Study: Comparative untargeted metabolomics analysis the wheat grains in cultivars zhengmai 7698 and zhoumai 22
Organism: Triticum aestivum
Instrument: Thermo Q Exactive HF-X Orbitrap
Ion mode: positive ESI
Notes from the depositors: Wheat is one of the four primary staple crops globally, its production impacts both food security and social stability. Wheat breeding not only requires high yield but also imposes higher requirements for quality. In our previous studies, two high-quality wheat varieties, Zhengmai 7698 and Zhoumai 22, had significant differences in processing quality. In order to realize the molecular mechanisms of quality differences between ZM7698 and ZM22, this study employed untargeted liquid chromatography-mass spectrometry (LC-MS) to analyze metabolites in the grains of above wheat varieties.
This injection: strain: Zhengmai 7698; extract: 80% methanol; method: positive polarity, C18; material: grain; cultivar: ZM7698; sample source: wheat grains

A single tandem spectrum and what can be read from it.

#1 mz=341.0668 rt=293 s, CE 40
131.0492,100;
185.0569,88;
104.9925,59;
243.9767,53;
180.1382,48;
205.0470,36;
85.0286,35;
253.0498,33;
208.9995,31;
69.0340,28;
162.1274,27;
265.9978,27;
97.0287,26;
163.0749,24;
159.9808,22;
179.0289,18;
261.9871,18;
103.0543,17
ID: By mass alone: 103.0543 C8H7+, 97.0287 C5H5O2+, 85.0286 C4H5O2+, 69.0340 C4H5O+. No formula scored well. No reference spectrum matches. The spectrum may be mixed.
